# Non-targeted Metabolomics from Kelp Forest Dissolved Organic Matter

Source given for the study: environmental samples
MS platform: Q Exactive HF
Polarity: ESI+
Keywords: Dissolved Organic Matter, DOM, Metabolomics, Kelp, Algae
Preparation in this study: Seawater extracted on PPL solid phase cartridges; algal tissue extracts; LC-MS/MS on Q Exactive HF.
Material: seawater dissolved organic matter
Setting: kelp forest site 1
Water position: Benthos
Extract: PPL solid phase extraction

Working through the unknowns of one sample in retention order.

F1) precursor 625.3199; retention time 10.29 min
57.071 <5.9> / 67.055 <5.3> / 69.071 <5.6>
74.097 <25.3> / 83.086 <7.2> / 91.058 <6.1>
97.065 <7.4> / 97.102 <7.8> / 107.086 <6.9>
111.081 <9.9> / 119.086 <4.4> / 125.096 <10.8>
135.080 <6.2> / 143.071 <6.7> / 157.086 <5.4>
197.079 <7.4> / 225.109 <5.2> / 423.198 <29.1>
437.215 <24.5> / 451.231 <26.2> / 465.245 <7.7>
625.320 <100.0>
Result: Fragments with one fitting formula: 157.086 C8H13O3+, 143.071 C7H11O3+, 125.096 C8H13O+, 119.086 C9H11+, 111.081 C7H11O+, 107.086 C8H11+, 97.102 C7H13+, 97.065 C6H9O+, 83.086 C6H11+, 74.097 C4H12N+, 67.055 C5H7+.

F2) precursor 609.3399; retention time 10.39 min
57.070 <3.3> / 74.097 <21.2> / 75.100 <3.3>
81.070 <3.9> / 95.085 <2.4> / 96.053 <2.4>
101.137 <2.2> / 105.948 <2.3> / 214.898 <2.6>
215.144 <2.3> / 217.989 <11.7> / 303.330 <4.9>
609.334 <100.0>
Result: Fragments with one fitting formula: 95.085 C7H11+, 81.070 C6H9+, 74.097 C4H12N+, 57.070 C4H9+.

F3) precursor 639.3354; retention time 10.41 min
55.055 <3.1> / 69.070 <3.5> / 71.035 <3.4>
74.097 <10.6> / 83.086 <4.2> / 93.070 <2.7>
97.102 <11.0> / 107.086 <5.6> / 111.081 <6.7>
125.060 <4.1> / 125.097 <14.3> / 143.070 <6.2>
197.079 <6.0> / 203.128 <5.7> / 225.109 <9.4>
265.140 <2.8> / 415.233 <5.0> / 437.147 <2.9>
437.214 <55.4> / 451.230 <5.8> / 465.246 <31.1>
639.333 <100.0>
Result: Fragments with one fitting formula: 143.070 C7H11O3+, 125.097 C8H13O+, 125.060 C7H9O2+, 111.081 C7H11O+, 107.086 C8H11+, 97.102 C7H13+, 83.086 C6H11+, 74.097 C4H12N+, 69.070 C5H9+, 55.055 C4H7+.

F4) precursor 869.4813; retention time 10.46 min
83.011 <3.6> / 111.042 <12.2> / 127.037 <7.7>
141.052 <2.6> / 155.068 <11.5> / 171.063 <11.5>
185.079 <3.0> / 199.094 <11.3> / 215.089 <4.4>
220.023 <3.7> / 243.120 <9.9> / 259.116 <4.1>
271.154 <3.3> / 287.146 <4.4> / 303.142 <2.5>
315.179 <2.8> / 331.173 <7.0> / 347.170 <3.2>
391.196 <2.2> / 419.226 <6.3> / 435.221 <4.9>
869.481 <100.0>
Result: Unknown.

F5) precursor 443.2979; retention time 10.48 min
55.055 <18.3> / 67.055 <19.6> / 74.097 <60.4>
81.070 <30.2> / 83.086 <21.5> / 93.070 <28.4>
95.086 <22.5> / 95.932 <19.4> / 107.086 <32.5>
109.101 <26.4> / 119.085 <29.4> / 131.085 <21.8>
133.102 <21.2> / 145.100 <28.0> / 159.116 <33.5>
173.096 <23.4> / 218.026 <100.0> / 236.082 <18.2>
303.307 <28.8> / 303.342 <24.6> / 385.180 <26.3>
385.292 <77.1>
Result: Fragments with one fitting formula: 119.085 C9H11+, 109.101 C8H13+, 107.086 C8H11+, 95.086 C7H11+, 93.070 C7H9+, 81.070 C6H9+, 74.097 C4H12N+, 55.055 C4H7+.

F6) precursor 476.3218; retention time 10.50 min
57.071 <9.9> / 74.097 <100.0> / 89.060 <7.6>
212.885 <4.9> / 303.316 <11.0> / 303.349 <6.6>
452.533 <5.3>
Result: Fragments with one fitting formula: 89.060 C4H9O2+, 74.097 C4H12N+. Candidate ion formulas, none certain: C24H46NO8+, score 0.33.

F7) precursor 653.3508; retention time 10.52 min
74.097 <18.7> / 83.086 <9.9> C6H11+ / 97.102 <8.3> C7H13+
105.071 <4.5> C8H9+ / 107.086 <7.2> C8H11+ / 111.081 <8.4> C7H11O+
125.096 <12.7> C8H13O+ / 211.095 <6.2> C9H16NaO4+ / 225.109 <6.9> C10H18NaO4+
437.209 <6.7> / 451.230 <48.3> C22H36NaO8+ / 465.245 <23.0>
479.260 <6.8> / 653.351 <100.0> precursor
Result: Ion C32H54NaO12+, likely [M+Na]+ of C32H54O12; structure open. Estimated probability 0.89.

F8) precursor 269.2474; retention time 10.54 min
55.055 <41.6> C4H7+ / 57.071 <56.3> C4H9+ / 67.055 <41.6> C5H7+
69.070 <100.0> C5H9+ / 71.086 <25.6> C5H11+ loss of C12H22O2 / 81.070 <69.5> C6H9+ loss of C11H24O2
83.086 <99.6> C6H11+ loss of C11H22O2 / 93.070 <49.0> C7H9+ loss of C10H24O2 / 95.086 <84.4> C7H11+ loss of C10H22O2
97.065 <35.1> C6H9O+ loss of C11H24O / 97.102 <66.5> C7H13+ loss of C10H20O2 / 107.086 <51.2> C8H11+ loss of C9H22O2
109.101 <34.4> C8H13+ loss of C9H20O2 / 111.081 <26.6> C7H11O+ loss of C10H22O / 121.101 <53.8> C9H13+ loss of C8H20O2
135.117 <56.9> C10H15+ loss of C7H18O2 / 149.132 <36.5> / 199.112 <32.5>
209.132 <25.5> / 213.128 <70.8> / 219.211 <39.0> C16H27+ loss of CH6O2
227.142 <33.1>
Result: Ion C17H33O2+, likely [M+H]+ of C17H32O2; structure open. Class: Fatty Acyls. Estimated probability 0.74.

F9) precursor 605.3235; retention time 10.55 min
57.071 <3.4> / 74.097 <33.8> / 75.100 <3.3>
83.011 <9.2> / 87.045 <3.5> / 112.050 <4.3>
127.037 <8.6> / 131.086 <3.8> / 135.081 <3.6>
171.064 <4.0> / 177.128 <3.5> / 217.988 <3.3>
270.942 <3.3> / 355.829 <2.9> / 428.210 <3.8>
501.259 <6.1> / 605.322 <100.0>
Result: Fragments with one fitting formula: 135.081 C9H11O+, 131.086 C10H11+, 87.045 C4H7O2+, 74.097 C4H12N+. Candidate ion formulas, none certain: C30H50N2NaO7S+, score 0.35.

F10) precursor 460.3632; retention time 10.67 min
57.071 <15.8> C4H9+ / 74.097 <100.0> C4H12N+ / 75.100 <5.7>
93.092 <5.3> / 175.972 <5.9> / 217.069 <14.6>
217.096 <23.7> / 240.878 <6.0> / 305.999 <6.6>
451.215 <6.2>
Result: Ion formula probably C25H50NO6+. Another ion of the same compound would help confirm this. Estimated probability 0.73.

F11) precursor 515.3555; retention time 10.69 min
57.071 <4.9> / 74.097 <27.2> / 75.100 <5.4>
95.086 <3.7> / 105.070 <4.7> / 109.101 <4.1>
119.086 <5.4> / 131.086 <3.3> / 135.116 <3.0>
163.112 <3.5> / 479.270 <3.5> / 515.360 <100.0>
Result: Fragments with one fitting formula: 163.112 C11H15O+, 131.086 C10H11+, 119.086 C9H11+, 109.101 C8H13+, 105.070 C8H9+, 95.086 C7H11+, 74.097 C4H12N+.

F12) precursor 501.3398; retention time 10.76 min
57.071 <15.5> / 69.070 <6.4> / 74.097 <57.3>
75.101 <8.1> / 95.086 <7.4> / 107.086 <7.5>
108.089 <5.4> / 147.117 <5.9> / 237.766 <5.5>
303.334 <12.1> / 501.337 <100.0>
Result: Fragments with one fitting formula: 147.117 C11H15+, 107.086 C8H11+, 95.086 C7H11+, 74.097 C4H12N+, 69.070 C5H9+.

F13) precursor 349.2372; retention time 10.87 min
55.055 <12.7> C4H7+ / 67.055 <21.2> C5H7+ / 69.071 <20.5> C5H9+
79.055 <12.1> C6H7+ / 81.070 <14.5> C6H9+ / 93.070 <18.4> C7H9+
95.086 <9.6> C7H11+ / 97.102 <19.5> C7H13+ / 107.086 <22.6> C8H11+
121.102 <9.9> C9H13+ / 125.096 <19.6> C8H13O+ / 135.081 <13.7> C9H11O+
135.117 <33.8> C10H15+ / 149.097 <12.0> C10H13O+ / 153.128 <21.5> C10H17O+ loss of C11H16O3
163.076 <100.0> C10H11O2+ loss of C11H22O2 / 175.112 <17.0> C12H15O+ loss of C9H18O3 / 191.107 <65.9> C12H15O2+ loss of C9H18O2
261.185 <60.7> C17H25O2+ loss of C4H8O2 / 289.216 <10.7> / 303.321 <13.5>
317.211 <64.7> C20H29O3+ loss of CH4O
Result: Ion C21H33O4+, likely [M+H]+ of C21H32O4; structure open. Estimated probability 0.87.

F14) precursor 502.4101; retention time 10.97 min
57.070 <11.7> C4H9+ / 74.097 <100.0> C4H12N+ / 216.952 <21.4>
303.327 <5.8>
Result: Ion formula probably C28H56NO6+. Another ion of the same compound would help confirm this. Estimated probability 0.63.

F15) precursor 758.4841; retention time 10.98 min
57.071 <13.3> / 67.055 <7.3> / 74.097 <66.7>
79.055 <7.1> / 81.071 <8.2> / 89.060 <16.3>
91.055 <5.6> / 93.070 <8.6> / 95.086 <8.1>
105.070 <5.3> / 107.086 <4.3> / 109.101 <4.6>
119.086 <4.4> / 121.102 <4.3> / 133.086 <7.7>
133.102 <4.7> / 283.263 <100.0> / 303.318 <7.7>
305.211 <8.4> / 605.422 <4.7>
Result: Fragments with one fitting formula: 133.086 C6H13O3+, 105.070 C8H9+, 95.086 C7H11+, 93.070 C7H9+, 91.055 C7H7+, 89.060 C4H9O2+, 81.071 C6H9+, 79.055 C6H7+, 74.097 C4H12N+. Possible markers: 89.060 (polyethylene glycol unit).

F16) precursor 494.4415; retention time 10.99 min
57.071 <11.2> C4H9+ / 71.086 <4.1> C5H11+ / 74.097 <100.0>
143.107 <35.2> C8H15O2+
Result: Ion formula probably C27H60NO6+. The call may need more than this one scan. Estimated probability 0.60.

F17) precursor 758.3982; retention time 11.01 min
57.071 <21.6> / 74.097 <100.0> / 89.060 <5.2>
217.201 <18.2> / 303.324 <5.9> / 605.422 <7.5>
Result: Fragments with one fitting formula: 89.060 C4H9O2+, 74.097 C4H12N+.

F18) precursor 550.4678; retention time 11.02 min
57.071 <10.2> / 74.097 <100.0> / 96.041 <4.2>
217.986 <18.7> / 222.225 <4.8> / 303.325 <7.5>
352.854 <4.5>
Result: Fragments with one fitting formula: 74.097 C4H12N+. Candidate ion formulas, none certain: C30H64NO7+, score 0.35.

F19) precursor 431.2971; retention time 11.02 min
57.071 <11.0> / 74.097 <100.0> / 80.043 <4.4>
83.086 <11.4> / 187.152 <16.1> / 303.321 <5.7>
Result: Fragments with one fitting formula: 83.086 C6H11+, 74.097 C4H12N+.

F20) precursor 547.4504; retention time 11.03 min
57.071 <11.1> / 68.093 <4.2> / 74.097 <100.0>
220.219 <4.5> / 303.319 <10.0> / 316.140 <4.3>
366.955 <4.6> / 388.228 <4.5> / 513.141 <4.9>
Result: Fragments with one fitting formula: 74.097 C4H12N+, 57.071 C4H9+. Candidate ion formulas, none certain: C30H63N2O4S+, score 0.08.

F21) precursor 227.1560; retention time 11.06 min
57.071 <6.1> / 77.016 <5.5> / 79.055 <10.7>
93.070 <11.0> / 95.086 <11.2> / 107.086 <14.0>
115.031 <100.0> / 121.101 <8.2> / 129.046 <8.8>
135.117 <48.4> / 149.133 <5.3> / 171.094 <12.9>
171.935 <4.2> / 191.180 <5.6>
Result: Neutral losses: C4H8 to 171.094. Fragments with one fitting formula: 149.133 C11H17+, 135.117 C10H15+, 121.101 C9H13+, 107.086 C8H11+, 95.086 C7H11+, 93.070 C7H9+, 79.055 C6H7+. Candidate ion formulas, none certain: C14H24Cl+, score 0.12.

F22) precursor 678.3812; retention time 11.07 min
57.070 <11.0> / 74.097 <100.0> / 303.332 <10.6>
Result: Fragments with one fitting formula: 74.097 C4H12N+, 57.070 C4H9+.
